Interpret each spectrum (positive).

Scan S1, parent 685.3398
Peak: 359.194 / 100
Peak: 341.184 / 94
Peak: 263.137 / 88
Peak: 311.174 / 68
Peak: 369.179 / 65
Peak: 339.168 / 51
Peak: 387.190 / 49
Peak: 377.208 / 44 C20H29N2O5+
Peak: 264.124 / 39 C14H18NO4+
Peak: 282.131 / 38
Peak: 116.075 / 31
Peak: 342.188 / 29
Peak: 516.247 / 27
Peak: 351.169 / 23
Peak: 120.083 / 22
Peak: 360.197 / 22
Peak: 405.199 / 22 C16H29N4O8+
Peak: 486.235 / 20 C23H36NO10+ loss of C12H13N3
Peak: 230.122 / 19
Peak: 517.252 / 18
Peak: 323.174 / 17
Peak: 312.174 / 16 C23H22N+
Peak: 388.191 / 15
Peak: 631.305 / 15
Peak: 370.185 / 15
Peak: 261.158 / 15
Peak: 233.165 / 13 C14H21N2O+
Peak: 601.302 / 13
Peak: 395.216 / 11
Peak: 212.127 / 10 C9H16N4O2+•
Peak: 265.124 / 10 C18H17O2+
Peak: 535.263 / 10
Peak: 246.109 / 9 C9H16N3O5+
Peak: 534.257 / 9
Peak: 313.188 / 9
Peak: 194.117 / 9
Call: C35H49N4O10+; most likely C35H48N4O10 as [M+H]+. No structure assigned. It comes off at 4.1 min.
Possible structures for C35H48N4O10 [M+H]+ (probability): 10% CC(C)CC(NC(=O)C(Cc1ccccc1)NCC(=O)C(O)C(O)C(O)CO)C(=O)NC(Cc1ccccc1)C(=O)N1CCCC1C(=O)O (in silico); 4% CCC(C)C(NC(=O)C(Cc1ccccc1)NCC(=O)C(O)C(O)C(O)CO)C(=O)NC(Cc1ccccc1)C(=O)N1CCCC1C(=O)O (in silico); 86% not listed

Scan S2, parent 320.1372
Peak: 257.107 / 100 C18H13N2+ loss of CH5NO2
Peak: 256.100 / 35 C18H12N2+•
Peak: 243.092 / 21 C17H11N2+ loss of C2H7NO2
Peak: 258.111 / 17
Peak: 245.107 / 16 C17H13N2+ loss of C2H5NO2
Peak: 259.120 / 9
Peak: 285.101 / 7 C19H13N2O+ loss of H2O + NH3
Peak: 218.098 / 7 C16H12N+ loss of C3H6N2O2
Peak: 303.105 / 6
Peak: 217.090 / 5
Peak: 244.095 / 5
Peak: 145.105 / 4
Peak: 242.099 / 4
Peak: 232.095 / 3
Peak: 183.109 / 3
Peak: 167.076 / 3
Peak: 81.073 / 3
Peak: 199.157 / 3
Peak: 246.116 / 3
Peak: 92.065 / 3
Peak: 108.045 / 3
Peak: 103.058 / 2
Peak: 137.092 / 2
Peak: 247.122 / 2
Peak: 242.082 / 2
Peak: 163.033 / 2
Peak: 259.048 / 2
Peak: 119.094 / 2
Peak: 161.136 / 2
Peak: 284.095 / 2
Peak: 183.153 / 2
Peak: 259.090 / 2
Peak: 261.135 / 2
Peak: 174.065 / 2
Peak: 239.082 / 2
Peak: 138.049 / 2
Call: C19H18N3O2+; most likely C19H17N3O2 as [M+H]+. No structure assigned. It comes off at 4.1 min.
Possible structures for C19H17N3O2 [M+H]+ (probability): 17% 2-amino-3-[2-(1H-indol-3-yl)-1H-indol-3-yl]propanoic acid, NC(Cc1c(-c2c[nH]c3ccccc23)[nH]c2ccccc12)C(=O)O; 83% not listed

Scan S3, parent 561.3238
Peak: 192.102 / 100 C11H14NO2+
Peak: 160.098 / 47 C7H14NO3+
Peak: 305.186 / 25 C17H25N2O3+
Peak: 116.074 / 18
Peak: 273.183 / 18 C13H25N2O4+
Peak: 193.107 / 15
Peak: 333.175 / 14 C13H25N4O6+
Peak: 263.137 / 10
Peak: 120.082 / 8 C8H10N+
Peak: 146.099 / 8
Peak: 206.121 / 7
Peak: 203.108 / 6 C13H15O2+
Peak: 161.102 / 6
Peak: 229.160 / 6 C16H21O+
Peak: 117.077 / 5
Peak: 197.130 / 5 C10H17N2O2+
Peak: 86.102 / 5
Peak: 84.083 / 5
Peak: 180.102 / 5 C10H14NO2+
Peak: 306.156 / 4 C13H24NO7+
Peak: 484.310 / 4
Peak: 255.141 / 4
Peak: 111.081 / 4
Peak: 223.061 / 4
Peak: 301.181 / 4
Peak: 100.080 / 4
Peak: 183.119 / 4
Peak: 287.183 / 4
Peak: 245.087 / 4
Peak: 379.051 / 4
Peak: 199.176 / 3
Peak: 305.084 / 3
Peak: 544.289 / 3
Peak: 229.117 / 3
Peak: 110.076 / 3
Peak: 141.103 / 3
Call: C29H45N4O7+; most likely C29H44N4O7 as [M+H]+. No structure assigned. A better scan would help confirm this. It comes off at 4.1 min.

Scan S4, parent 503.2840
Peak: 213.160 / 100 C11H21N2O2+
Peak: 169.136 / 34
Peak: 120.084 / 27
Peak: 116.074 / 19
Peak: 112.116 / 17
Peak: 241.154 / 16 C12H21N2O3+
Peak: 214.163 / 14
Peak: 263.138 / 13 C14H19N2O3+
Peak: 197.129 / 6 C10H17N2O2+
Peak: 126.130 / 5
Peak: 100.078 / 5
Peak: 86.101 / 4
Peak: 127.089 / 4
Peak: 170.140 / 3
Peak: 152.110 / 2
Peak: 264.142 / 2
Peak: 117.078 / 2
Peak: 242.156 / 2
Peak: 121.088 / 2
Peak: 146.099 / 2
Peak: 103.058 / 2
Peak: 233.166 / 2
Peak: 247.148 / 1
Peak: 142.126 / 1
Peak: 198.133 / 1
Peak: 101.075 / 1
Peak: 113.073 / 1
Peak: 300.165 / 1
Peak: 113.113 / 1
Peak: 115.092 / 1
Peak: 180.098 / 1
Peak: 229.128 / 1
Call: Tentative composition C26H39N4O6+. Another ion of the same compound would help confirm this. It comes off at 4.2 min.

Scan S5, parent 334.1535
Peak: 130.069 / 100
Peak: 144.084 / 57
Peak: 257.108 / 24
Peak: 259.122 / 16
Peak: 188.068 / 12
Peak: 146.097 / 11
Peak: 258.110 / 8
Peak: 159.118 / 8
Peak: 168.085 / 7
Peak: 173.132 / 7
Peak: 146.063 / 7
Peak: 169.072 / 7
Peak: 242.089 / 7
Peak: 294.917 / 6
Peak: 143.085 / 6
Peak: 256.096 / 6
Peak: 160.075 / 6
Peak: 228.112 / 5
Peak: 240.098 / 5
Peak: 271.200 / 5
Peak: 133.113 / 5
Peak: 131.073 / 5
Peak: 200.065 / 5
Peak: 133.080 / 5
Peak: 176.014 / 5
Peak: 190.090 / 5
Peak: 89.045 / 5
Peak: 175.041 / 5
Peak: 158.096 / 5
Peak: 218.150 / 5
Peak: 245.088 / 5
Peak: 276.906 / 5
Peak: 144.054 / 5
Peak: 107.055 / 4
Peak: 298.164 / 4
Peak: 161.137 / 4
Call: Composition C20H20N3O2+; not identified further. Much of the strong signal is not assigned to this ion. It comes off at 4.2 min.

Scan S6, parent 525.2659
Peak: 481.239 / 100 C24H34N4NaO5+ loss of C2H4O
Peak: 482.235 / 38
Peak: 384.190 / 37
Peak: 213.123 / 33
Peak: 398.202 / 33
Peak: 301.152 / 23
Peak: 237.118 / 23 C7H17N4O5+
Peak: 301.210 / 15 C13H30N2NaO4+
Peak: 285.160 / 14
Peak: 116.073 / 14
Peak: 201.121 / 14 C7H18N2NaO3+
Peak: 365.131 / 13
Peak: 131.091 / 13
Peak: 105.073 / 13
Peak: 430.192 / 11
Peak: 259.107 / 11
Peak: 187.084 / 11
Peak: 525.265 / 10 C26H38N4NaO6+ precursor
Peak: 137.067 / 10
Peak: 209.096 / 10 C15H13O+
Peak: 523.223 / 10
Peak: 148.112 / 9 C10H14N+
Peak: 180.103 / 9 C10H14NO2+
Peak: 397.173 / 9 C20H26N2NaO5+ loss of C6H12N2O
Peak: 385.182 / 9
Peak: 146.061 / 9 C9H8NO+
Peak: 163.113 / 9
Peak: 253.151 / 8
Peak: 363.693 / 8
Peak: 254.152 / 8
Peak: 338.186 / 8
Peak: 205.094 / 8
Peak: 413.194 / 8
Peak: 523.312 / 8
Peak: 369.176 / 8
Peak: 221.166 / 8 C13H21N2O+
Call: C26H38N4NaO6+; most likely C26H38N4O6 as [M+Na]+. No structure assigned. Another ion of the same compound would help confirm this. It comes off at 4.2 min.

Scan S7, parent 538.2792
Peak: 148.007 / 100 C4H6NO3S+
Peak: 248.175 / 54
Peak: 181.099 / 29
Peak: 502.263 / 9
Peak: 484.248 / 9
Peak: 520.265 / 8
Peak: 276.172 / 6
Peak: 249.178 / 5
Peak: 175.123 / 4
Peak: 156.082 / 4 C6H15NNaS+
Peak: 150.000 / 4 C5H5NNaOS+
Peak: 86.104 / 4
Peak: 116.073 / 4
Peak: 230.045 / 4
Peak: 503.266 / 4
Peak: 185.132 / 4
Peak: 182.101 / 4
Peak: 538.281 / 4 C26H45NNaO7S+ precursor
Peak: 123.050 / 4
Peak: 163.086 / 4
Peak: 377.264 / 4
Peak: 159.116 / 3
Peak: 206.120 / 3
Peak: 521.324 / 3
Peak: 413.265 / 3
Peak: 251.141 / 3
Peak: 355.260 / 3
Peak: 376.254 / 3
Peak: 278.149 / 3
Peak: 185.093 / 3
Peak: 240.113 / 3
Peak: 426.216 / 3
Peak: 111.080 / 3
Peak: 536.233 / 3
Peak: 435.123 / 3
Peak: 120.082 / 3
Call: Tentatively Taurocholic acid, CC(CCC(=O)NCCS(=O)(=O)O)C1CCC2C3C(O)CC4CC(O)CCC4(C)C3CC(O)C12C or a related isomer (C26H45NO7S, [M+Na]+). Likely class: Steroids and steroid derivatives. A better scan would help confirm this. It comes off at 4.2 min.
Possible structures for C26H45NO7S [M+Na]+ (probability): 7% taurohyocholic acid, CC(CCC(=O)NCCS(=O)(=O)O)C1CCC2C3C(O)C(O)C4CC(O)CCC4(C)C3CCC12C; 3% CC(CCC(=O)NCCS(=O)(=O)O)C1CCC2C3CC(O)C4CC(O)CCC4(C)C3CC(O)C12C; 3% Taurocholic acid, CC(CCC(=O)NCCS(=O)(=O)O)C1CCC2C3C(O)CC4CC(O)CCC4(C)C3CC(O)C12C; 87% not listed

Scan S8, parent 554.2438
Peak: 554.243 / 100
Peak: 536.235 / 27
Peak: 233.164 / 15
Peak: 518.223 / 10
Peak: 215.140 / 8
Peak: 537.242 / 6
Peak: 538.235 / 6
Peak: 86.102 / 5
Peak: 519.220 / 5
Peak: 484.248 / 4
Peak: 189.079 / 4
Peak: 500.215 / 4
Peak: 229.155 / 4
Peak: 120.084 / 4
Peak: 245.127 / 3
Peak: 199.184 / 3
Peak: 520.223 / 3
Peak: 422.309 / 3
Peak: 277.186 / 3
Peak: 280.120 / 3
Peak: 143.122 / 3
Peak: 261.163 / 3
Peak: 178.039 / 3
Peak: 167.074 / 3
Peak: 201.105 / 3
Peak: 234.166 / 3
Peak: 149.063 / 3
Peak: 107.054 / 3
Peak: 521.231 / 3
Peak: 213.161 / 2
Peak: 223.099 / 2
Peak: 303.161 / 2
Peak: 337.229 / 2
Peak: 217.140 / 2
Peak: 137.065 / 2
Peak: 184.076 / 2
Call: Losses from the precursor: H2O to 536.235, 3 H2O to 500.215. Formula candidates: C27H35F3N3O6+ 0.17. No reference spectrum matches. It comes off at 4.2 min.

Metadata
Organism: Mus musculus
Mass spectrometer: maXis 4G
Time: time point 3
Material: feces
Extract: methanol-water (7:3)
Treatment: glycocholic acid gavage
Project: Bile acids gavage experiment
